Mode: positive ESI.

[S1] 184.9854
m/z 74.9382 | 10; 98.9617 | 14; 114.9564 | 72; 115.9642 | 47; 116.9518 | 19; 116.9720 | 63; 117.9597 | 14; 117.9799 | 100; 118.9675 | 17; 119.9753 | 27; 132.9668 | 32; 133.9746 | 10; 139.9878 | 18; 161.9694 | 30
Reads as inorganic or metal-containing ion. This scan alone may not settle the call. Confidence 0.78. Retention 7.4 min.

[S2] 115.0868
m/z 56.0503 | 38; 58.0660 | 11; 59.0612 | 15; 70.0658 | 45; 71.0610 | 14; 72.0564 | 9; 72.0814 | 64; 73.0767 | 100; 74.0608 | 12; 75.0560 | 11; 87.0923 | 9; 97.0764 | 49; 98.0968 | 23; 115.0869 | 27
C5H11N2O+; most likely C5H10N2O as [M+H]+. No structure assigned. Confidence 0.89. Retention 7.4 min.
Peaks: 115.0869 C5H11N2O+ (precursor); 97.0764 C5H9N2+ (H2O lost); 87.0923 C4H11N2+ (CO lost); 75.0560 C2H7N2O+ (C3H4 lost); 74.0608 C3H8NO+ (C2H3N lost); 73.0767 C3H9N2+ (C2H2O lost); 72.0814 C4H10N+ (HNCO lost); 71.0610 C3H7N2+ (C2H4O lost); 70.0658 C4H8N+ (CH3NO lost); 59.0612 C2H7N2+ (C3H4O lost); 58.0660 C3H8N+ (C2H3NO lost); 56.0503 C3H6N+ (C2H5NO lost)

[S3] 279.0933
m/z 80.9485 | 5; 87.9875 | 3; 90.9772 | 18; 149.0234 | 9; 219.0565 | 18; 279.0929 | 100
Ion formula C18H16OP+; adduct and structure open. Retention 7.5 min.

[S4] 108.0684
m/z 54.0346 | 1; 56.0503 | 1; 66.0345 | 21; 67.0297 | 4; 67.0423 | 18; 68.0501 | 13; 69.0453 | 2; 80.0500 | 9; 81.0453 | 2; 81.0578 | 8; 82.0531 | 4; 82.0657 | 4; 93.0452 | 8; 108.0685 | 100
Mass differences fit HCN to 81.0578. By mass alone: 93.0452 C5H5N2+. No confident formula. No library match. Retention 7.5 min.

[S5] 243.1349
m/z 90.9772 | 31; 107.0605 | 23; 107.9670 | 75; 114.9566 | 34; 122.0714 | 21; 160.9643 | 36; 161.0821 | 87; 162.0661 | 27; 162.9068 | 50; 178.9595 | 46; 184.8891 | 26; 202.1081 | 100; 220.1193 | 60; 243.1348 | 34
Ion formula C12H15N6+; adduct and structure open. Another ion of the same compound would help confirm this. Some main peaks are unassigned, so the spectrum may be mixed. Retention 7.5 min.

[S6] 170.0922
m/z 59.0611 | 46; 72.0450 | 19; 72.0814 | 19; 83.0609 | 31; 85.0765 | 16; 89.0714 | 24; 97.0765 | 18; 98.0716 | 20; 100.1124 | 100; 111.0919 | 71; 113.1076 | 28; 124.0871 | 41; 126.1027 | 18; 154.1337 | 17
C7H12N3O2+; most likely C7H11N3O2 as [M+H]+. No structure assigned. Confidence 0.78. Retention 7.5 min.
Peaks: 126.1027 C6H12N3+ (CO2 lost); 124.0871 C6H10N3+ (CH2O2 lost); 111.0919 C6H11N2+ (CHNO2 lost); 98.0716 C4H8N3+ (C3H4O2 lost); 97.0765 C5H9N2+ (C2H3NO2 lost); 89.0714 C3H9N2O+ (C4H3NO lost); 85.0765 C4H9N2+ (C3H3NO2 lost); 83.0609 C4H7N2+ (C3H5NO2 lost); 72.0814 C4H10N+ (C3H2N2O2 lost); 72.0450 C3H6NO+ (C4H6N2O lost); 59.0611 C2H7N2+
Candidates, with the chance of each: 1-Methyl-L-histidine, Cn1cnc(CC(N)C(=O)O)c1 as [M+H]+, p=0.06; 3-methylhistidine, C[n+]1c[nH]cc1CC(N)C(=O)O as [M+H]+, p=0.06; 2-(1H-imidazol-5-ylmethylamino)propanoic acid, CC(NCc1cnc[nH]1)C(=O)O as [M+H]+, p=0.04; something else, p=0.84

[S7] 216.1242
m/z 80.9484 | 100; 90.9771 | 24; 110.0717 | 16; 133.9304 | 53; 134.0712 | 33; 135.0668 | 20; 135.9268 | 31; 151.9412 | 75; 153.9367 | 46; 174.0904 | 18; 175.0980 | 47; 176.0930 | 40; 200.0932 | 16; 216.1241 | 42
Ion formula probably C11H14N5+. This scan alone may not settle the call. Some main peaks are unassigned, so the spectrum may be mixed. Retention 7.5 min.

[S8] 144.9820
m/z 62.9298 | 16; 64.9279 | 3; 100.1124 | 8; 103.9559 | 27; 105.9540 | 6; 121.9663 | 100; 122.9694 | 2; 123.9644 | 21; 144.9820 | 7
Reads as inorganic or metal-containing ion. Confidence 0.80. Retention 7.5 min.

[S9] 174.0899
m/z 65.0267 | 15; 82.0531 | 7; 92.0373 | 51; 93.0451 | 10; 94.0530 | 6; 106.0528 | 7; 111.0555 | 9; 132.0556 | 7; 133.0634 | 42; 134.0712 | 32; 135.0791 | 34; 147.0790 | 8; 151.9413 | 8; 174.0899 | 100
Mass differences fit HCN to 147.0790. By mass alone: 134.0712 C7H8N3+, 132.0556 C7H6N3+. No confident formula. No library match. Retention 7.5 min.

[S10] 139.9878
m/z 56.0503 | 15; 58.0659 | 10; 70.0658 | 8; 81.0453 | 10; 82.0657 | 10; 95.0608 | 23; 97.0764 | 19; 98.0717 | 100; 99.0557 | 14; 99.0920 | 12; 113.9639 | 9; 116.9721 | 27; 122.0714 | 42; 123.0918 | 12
Reads as inorganic or metal-containing ion. This scan alone may not settle the call. Confidence 0.78. Retention 7.5 min.

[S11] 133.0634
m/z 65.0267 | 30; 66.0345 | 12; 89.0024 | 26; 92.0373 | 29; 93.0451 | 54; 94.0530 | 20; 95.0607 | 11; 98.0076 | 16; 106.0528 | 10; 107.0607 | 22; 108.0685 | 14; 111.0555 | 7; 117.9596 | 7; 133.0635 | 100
Mass differences fit HCN to 106.0528. By mass alone: 93.0451 C5H5N2+. No confident formula. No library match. Retention 7.5 min.

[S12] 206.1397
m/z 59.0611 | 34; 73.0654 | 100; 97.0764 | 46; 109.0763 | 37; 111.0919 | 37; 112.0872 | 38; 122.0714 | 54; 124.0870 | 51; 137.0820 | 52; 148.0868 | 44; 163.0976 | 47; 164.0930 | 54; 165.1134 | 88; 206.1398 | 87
Ion formula probably C10H16N5+. Confidence 0.76. Retention 7.6 min.
Peaks: 206.1398 C10H16N5+ (precursor); 165.1134 C8H13N4+ (C2H3N lost); 164.0930 C7H10N5+ (C3H6 lost); 163.0976 C8H11N4+ (C2H5N lost); 148.0868 C8H10N3+ (C2H6N2 lost); 137.0820 C6H9N4+ (C4H7N lost); 124.0870 C6H10N3+ (C4H6N2 lost); 122.0714 C6H8N3+ (C4H8N2 lost); 112.0872 C5H10N3+ (C5H6N2 lost); 111.0919 C6H11N2+ (C4H5N3 lost); 109.0763 C6H9N2+ (C4H7N3 lost); 97.0764 C5H9N2+; 59.0611 C2H7N2+

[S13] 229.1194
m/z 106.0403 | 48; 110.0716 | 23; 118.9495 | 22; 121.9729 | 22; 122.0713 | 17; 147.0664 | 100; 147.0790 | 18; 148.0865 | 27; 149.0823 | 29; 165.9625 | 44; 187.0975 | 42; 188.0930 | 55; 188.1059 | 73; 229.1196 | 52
Ion formula probably C11H13N6+. The call may need more than this one scan. Confidence 0.68. Retention 7.6 min.
Peaks: 229.1196 C11H13N6+ (precursor); 188.1059 C10H12N4+•; 188.0930 C9H10N5+ (C2H3N lost); 187.0975 C10H11N4+ (CH2N2 lost); 149.0823 C7H9N4+ (C4H4N2 lost); 148.0865 C8H10N3+ (C3H3N3 lost); 147.0790 C8H9N3+•; 147.0664 C7H7N4+ (C4H6N2 lost); 122.0713 C6H8N3+; 110.0716 C5H8N3+; 106.0403 C5H4N3+

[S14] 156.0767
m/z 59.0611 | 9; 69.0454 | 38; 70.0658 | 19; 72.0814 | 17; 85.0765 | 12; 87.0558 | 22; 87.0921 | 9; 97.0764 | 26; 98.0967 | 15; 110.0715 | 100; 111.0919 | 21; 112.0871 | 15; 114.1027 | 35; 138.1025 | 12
[M+H]+ of C6H9N3O2; best candidate, uncertain: histidine, NC(Cc1c[nH]cn1)C(=O)O. Confidence 0.63. Retention 7.6 min.
Peaks: 112.0871 C5H10N3+ (CO2 lost); 110.0715 C5H8N3+ (CH2O2 lost); 97.0764 C5H9N2+ (CHNO2 lost); 87.0558 C3H7N2O+ (C3H3NO lost); 85.0765 C4H9N2+ (C2HNO2 lost); 72.0814 C4H10N+ (C2N2O2 lost); 70.0658 C4H8N+ (C2H2N2O2 lost); 69.0454 C3H5N2+ (C3H5NO2 lost); 59.0611 C2H7N2+ (C4H3NO2 lost)
Candidates for C6H9N3O2 [M+H]+, with the chance of each: histidine, NC(Cc1c[nH]cn1)C(=O)O, p=0.63; something else, p=0.37

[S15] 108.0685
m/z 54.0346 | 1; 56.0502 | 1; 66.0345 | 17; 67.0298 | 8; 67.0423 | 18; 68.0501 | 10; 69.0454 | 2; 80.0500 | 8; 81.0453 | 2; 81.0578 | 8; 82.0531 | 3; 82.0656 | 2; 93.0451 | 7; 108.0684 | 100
Mass differences fit HCN to 81.0578. By mass alone: 93.0451 C5H5N2+. No confident formula. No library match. Retention 7.6 min.

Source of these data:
Sample origin: Homo sapiens
Mass spectrometer: Q Exactive
Material: blood plasma
Title: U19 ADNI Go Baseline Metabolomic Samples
